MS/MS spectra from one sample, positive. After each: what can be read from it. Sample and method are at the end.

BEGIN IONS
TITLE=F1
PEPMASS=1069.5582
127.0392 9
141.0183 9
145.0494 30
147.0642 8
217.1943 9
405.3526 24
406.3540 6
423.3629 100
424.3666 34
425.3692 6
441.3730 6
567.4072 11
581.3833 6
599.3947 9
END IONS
Likely Soyasaponin bg, CC1=C(O)C(=O)CC(OC2CC(C)(C)CC3C4=CCC5C6(C)CCC(OC7OC(C(=O)O)C(O)C(O)C7OC7OC(CO)C(O)C(O)C7OC7OC(C)C(O)C(O)C7O)C(C)(CO)C6CCC5(C)C4(C)CCC23C)O1 or a close isomer (C54H84O21, [M+H]+). Retention 6.1 min.
Ranked candidates for C54H84O21 [M+H]+: 0.72 Soyasaponin bg, CC1=C(O)C(=O)CC(OC2CC(C)(C)CC3C4=CCC5C6(C)CCC(OC7OC(C(=O)O)C(O)C(O)C7OC7OC(CO)C(O)C(O)C7OC7OC(C)C(O)C(O)C7O)C(C)(CO)C6CCC5(C)C4(C)CCC23C)O1; 0.28 other
Annotated peaks: 127.0392 C6H7O3+; 141.0183 C6H5O4+; 145.0494 C6H9O4+; 147.0642 C6H11O4+; 217.1943 C16H25+; 405.3526 C30H45+; 423.3629 C30H47O+; 441.3730 C30H49O2+; 599.3947 C36H55O7+

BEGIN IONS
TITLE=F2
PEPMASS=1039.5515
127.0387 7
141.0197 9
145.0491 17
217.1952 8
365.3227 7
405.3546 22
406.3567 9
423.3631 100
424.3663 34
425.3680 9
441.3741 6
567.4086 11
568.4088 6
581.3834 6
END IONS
Likely 3-Rha(1-2)Ara(1-2)GluA-22-DDMP Soyasaponenol B (NMR), CC1=C(O)C(=O)CC(OC2CC(C)(C)CC3C4=CCC5C6(C)CCC(OC7OC(C(=O)O)C(O)C(O)C7OC7OCC(O)C(O)C7OC7OC(C)C(O)C(O)C7O)C(C)(CO)C6CCC5(C)C4(C)CCC23C)O1 or a close isomer (C53H82O20, [M+H]+). Retention 6.2 min.
Ranked candidates for C53H82O20 [M+H]+: 0.80 3-Rha(1-2)Ara(1-2)GluA-22-DDMP Soyasaponenol B (NMR), CC1=C(O)C(=O)CC(OC2CC(C)(C)CC3C4=CCC5C6(C)CCC(OC7OC(C(=O)O)C(O)C(O)C7OC7OCC(O)C(O)C7OC7OC(C)C(O)C(O)C7O)C(C)(CO)C6CCC5(C)C4(C)CCC23C)O1; 0.20 other
Annotated peaks: 127.0387 C6H7O3+; 145.0491 C6H9O4+; 217.1952 C16H25+; 423.3631 C30H47O+; 441.3741 C30H49O2+; 581.3834 C36H53O6+

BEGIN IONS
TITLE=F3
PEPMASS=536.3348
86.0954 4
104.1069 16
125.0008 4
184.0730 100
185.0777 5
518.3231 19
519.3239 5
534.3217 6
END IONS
Ion C26H51NO8P+, likely [M+H]+ of C26H50NO8P; structure open. Retention 5.8 min.
Annotated peaks: 104.1069 C5H14NO+; 125.0008 C2H6O4P+; 184.0730 C5H15NO4P+; 518.3231 C26H49NO7P+ (H2O lost)

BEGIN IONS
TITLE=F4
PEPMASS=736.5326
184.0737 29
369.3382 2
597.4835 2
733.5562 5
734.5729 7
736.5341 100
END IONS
Ranked ion formulas (unconfirmed): C40H75NNaO9+ (63% of fragment height). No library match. Retention 10.0 min.

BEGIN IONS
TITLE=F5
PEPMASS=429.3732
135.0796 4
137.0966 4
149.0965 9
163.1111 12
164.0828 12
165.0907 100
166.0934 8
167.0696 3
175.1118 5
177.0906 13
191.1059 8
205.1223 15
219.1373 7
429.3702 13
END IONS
Ion C29H49O2+, likely [M+H]+ of C29H48O2; structure open. Retention 10.0 min.
Ranked candidates for C29H48O2 [M+H]+: 0.30 C=C(C)CCCC(C)CCCC(C)CCCC1(C)CCc2c(C)c(O)c(C)c(C)c2O1; 0.03 C=C(C)C(CCC(C)CCCC(C)C)CCC1(C)CCc2c(C)c(O)c(C)c(C)c2O1; 0.67 other
Annotated peaks: 137.0966 C9H13O+; 149.0965 C10H13O+; 163.1111 C11H15O+; 164.0828 C10H12O2+•; 165.0907 C10H13O2+; 175.1118 C12H15O+; 177.0906 C11H13O2+; 191.1059 C12H15O2+; 205.1223 C13H17O2+; 219.1373 C14H19O2+; 429.3702 precursor

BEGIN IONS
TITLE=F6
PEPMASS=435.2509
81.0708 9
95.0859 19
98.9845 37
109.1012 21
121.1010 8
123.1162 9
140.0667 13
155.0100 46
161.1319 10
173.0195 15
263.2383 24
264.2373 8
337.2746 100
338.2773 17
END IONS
Tentatively the lipid LPA 18:2 (C21H39O7P, [M+H]+). Retention 7.2 min.
Annotated peaks: 81.0708 C6H9+; 95.0859 C7H11+; 98.9845 H4O4P+; 109.1012 C8H13+; 121.1010 C9H13+; 123.1162 C9H15+; 155.0100 C3H8O5P+; 161.1319 C12H17+; 337.2746 C21H37O3+ (H3PO4 lost)

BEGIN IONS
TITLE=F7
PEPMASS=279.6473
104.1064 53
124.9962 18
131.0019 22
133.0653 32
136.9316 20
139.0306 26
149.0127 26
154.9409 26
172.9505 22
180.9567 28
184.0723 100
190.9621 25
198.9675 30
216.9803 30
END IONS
Likely inorganic or metal-containing ion. This scan alone may not settle the call. Retention 6.8 min.

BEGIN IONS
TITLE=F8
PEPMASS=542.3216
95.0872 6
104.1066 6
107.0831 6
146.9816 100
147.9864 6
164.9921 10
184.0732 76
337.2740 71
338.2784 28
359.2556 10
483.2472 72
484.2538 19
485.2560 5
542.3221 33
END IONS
Ion C26H50NNaO7P+, likely [M+Na]+ of C26H50NO7P; structure open. Retention 6.7 min.
Annotated peaks: 104.1066 C5H14NO+; 146.9816 C2H5NaO4P+; 164.9921 C2H7NaO5P+; 337.2740 C21H37O3+; 359.2556 C21H36NaO3+ (C5H14NO4P lost); 483.2472 C23H41NaO7P+ (C3H9N lost); 542.3221 precursor

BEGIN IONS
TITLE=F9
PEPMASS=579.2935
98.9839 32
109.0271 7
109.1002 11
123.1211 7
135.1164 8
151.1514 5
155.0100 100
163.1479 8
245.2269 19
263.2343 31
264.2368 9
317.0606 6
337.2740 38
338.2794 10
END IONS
Best ion formula, uncertain: C27H48O11P+. Retention 6.6 min.
Annotated peaks: 98.9839 H4O4P+; 135.1164 C10H15+; 155.0100 C3H8O5P+; 163.1479 C12H19+; 245.2269 C18H29+; 337.2740 C21H37O3+

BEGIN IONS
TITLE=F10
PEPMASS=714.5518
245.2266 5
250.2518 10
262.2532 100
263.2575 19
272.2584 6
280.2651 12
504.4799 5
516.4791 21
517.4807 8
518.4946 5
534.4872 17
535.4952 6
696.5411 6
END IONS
Tentatively the lipid HexCer 34:2;O3 (C40H75NO9, [M+H]+). Retention 9.9 min.
Annotated peaks: 245.2266 C18H29+; 262.2532 C18H32N+; 272.2584 C16H34NO2+; 516.4791 C34H62NO2+ (C6H14O7 lost); 518.4946 C34H64NO2+ (C6H12O7 lost); 534.4872 C34H64NO3+ (C6H12O6 lost); 696.5411 C40H74NO8+ (H2O lost)

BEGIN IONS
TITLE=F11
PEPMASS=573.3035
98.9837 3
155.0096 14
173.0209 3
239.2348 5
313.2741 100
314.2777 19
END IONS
Probably LPI 16:0, C25H49O12P, as [M+H]+. Retention 6.8 min.
Annotated peaks: 155.0096 C3H8O5P+; 313.2741 C19H37O3+

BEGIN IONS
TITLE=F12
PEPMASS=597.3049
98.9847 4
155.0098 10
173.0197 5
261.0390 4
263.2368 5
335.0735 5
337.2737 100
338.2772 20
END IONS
Tentatively the lipid LPI 18:2 (C27H49O12P, [M+H]+). Retention 6.6 min.
Annotated peaks: 155.0098 C3H8O5P+; 261.0390 C13H9O6+; 263.2368 C18H31O+; 335.0735 C9H20O11P+; 337.2737 C21H37O3+

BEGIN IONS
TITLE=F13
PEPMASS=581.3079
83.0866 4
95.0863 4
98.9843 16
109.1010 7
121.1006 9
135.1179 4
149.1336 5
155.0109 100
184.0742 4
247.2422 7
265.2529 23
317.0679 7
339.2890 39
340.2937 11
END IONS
Tentatively the lipid LPI 18:1 (C27H51O12P, [M+H-H2O]+). Retention 6.9 min.
Annotated peaks: 95.0863 C7H11+; 98.9843 H4O4P+; 109.1010 C8H13+; 121.1006 C9H13+; 155.0109 C3H8O5P+; 247.2422 C18H31+; 265.2529 C18H33O+; 339.2890 C21H39O3+

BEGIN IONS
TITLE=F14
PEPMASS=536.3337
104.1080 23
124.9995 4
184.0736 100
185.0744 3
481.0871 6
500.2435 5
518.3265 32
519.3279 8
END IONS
Ion C26H51NO8P+, likely [M+H]+ of C26H50NO8P; structure open. Class: Glycerophospholipids. Retention 5.8 min.
Annotated peaks: 184.0736 C5H15NO4P+

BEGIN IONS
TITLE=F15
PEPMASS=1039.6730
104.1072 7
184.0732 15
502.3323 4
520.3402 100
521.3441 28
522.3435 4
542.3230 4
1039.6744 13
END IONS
Best ion formula, uncertain: C52H101N2O14P2+. Some main peaks are unassigned, so the spectrum may be mixed. Retention 6.8 min.

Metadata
Source given for the study: food metagenome
Instrument: maXis
Method: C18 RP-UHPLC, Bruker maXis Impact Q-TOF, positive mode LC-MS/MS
Material: food and beverage
Extract: ethanol
Data set: Global Foodomics dataset 3500
